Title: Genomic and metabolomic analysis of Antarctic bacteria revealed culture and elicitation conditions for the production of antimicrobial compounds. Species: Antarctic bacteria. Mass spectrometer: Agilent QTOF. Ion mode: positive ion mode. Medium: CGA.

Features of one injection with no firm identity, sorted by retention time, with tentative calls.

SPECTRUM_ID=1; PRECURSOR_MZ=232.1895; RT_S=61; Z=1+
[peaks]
Mz:58.0654; ab:100; label:C3H8N+ / Mz:60.0418; ab:64 / Mz:130.0723; ab:64 / Mz:77.0379; ab:47; label:C6H5+ / Mz:82.9771; ab:45 / Mz:51.0217; ab:38; label:C4H3+ / Mz:78.0470; ab:36 / Mz:55.0184; ab:35; label:C3H3O+ / Mz:68.0462; ab:32 / Mz:57.0691; ab:5; label:C4H9+
C12H26NO3+; most likely C12H25NO3 as [M+H]+. No structure assigned. This scan alone may not settle the call.

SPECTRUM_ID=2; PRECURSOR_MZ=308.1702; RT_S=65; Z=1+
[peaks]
Mz:106.0386; ab:100; label:C5H4N3+ / Mz:79.0276; ab:40; label:C4H3N2+ / Mz:54.0315; ab:17 / Mz:109.0496; ab:15; label:C4H5N4+ / Mz:92.0230; ab:14; label:C4H2N3+ / Mz:108.0394; ab:13 / Mz:67.0164; ab:11 / Mz:119.9498; ab:10 / Mz:133.0513; ab:9; label:C6H5N4+ / Mz:91.0500; ab:8; label:C2H7N2O2+ /
Mz:180.0725; ab:8 / Mz:96.0519; ab:8 / Mz:84.0552; ab:7; label:C3H6N3+ / Mz:131.0641; ab:7
Best ion formula, uncertain: C14H22N5O3+.

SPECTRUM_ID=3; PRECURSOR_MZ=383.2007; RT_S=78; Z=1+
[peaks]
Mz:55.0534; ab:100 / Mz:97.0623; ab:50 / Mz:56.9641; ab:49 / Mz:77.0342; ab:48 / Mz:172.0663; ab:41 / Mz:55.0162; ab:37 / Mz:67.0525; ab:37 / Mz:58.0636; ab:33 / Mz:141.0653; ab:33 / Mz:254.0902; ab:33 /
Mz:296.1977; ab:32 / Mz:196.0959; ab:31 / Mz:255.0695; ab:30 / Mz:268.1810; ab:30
Small ions: 58.0636 C3H8N+, 55.0534 C4H7+, 55.0162 C3H3O+.

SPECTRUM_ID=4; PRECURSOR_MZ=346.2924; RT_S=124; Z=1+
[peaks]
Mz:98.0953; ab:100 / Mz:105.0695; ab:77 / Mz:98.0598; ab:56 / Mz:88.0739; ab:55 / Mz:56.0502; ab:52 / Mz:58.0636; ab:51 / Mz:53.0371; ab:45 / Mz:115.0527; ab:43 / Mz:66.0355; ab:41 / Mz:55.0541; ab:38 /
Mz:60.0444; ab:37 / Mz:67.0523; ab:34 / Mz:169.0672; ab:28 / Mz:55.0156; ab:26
Formula candidates: C19H40NO4+ (70% of fragment height). Assuming C19H40NO4+: peaks explained: 115.0527 C9H7+, 105.0695 C8H9+, 55.0541 C4H7+, 53.0371 C4H5+.

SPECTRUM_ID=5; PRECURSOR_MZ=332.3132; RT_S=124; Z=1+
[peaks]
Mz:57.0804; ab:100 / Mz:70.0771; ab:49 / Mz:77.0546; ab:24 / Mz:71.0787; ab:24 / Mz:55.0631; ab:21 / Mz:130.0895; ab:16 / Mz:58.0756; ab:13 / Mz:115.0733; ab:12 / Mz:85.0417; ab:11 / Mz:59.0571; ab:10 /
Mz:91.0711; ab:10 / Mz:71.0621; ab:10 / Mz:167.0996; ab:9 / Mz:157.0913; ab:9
Best ion formula, uncertain: C19H42NO3+. This scan alone may not settle the call. Some main peaks are unassigned, so the spectrum may be mixed.

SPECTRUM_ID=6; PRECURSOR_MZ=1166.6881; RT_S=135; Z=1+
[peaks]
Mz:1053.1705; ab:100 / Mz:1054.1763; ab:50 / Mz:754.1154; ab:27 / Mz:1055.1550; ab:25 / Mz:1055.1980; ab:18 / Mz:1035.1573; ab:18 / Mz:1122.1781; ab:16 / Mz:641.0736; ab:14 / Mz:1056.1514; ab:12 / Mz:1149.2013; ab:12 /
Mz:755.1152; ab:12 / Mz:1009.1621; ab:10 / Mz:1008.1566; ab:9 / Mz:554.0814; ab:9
Best ion formula, uncertain: C54H97N9NaO17+. This scan alone may not settle the call. Some main peaks are unassigned, so the spectrum may be mixed.

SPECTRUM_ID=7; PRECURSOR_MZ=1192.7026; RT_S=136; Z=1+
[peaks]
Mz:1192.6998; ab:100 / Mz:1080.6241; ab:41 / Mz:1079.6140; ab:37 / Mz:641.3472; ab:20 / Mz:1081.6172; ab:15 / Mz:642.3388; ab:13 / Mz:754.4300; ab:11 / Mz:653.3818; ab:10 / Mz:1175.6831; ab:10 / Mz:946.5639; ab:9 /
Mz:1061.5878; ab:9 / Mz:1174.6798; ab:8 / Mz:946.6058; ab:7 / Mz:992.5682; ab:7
Neutral losses: NH3 to 1175.6831.
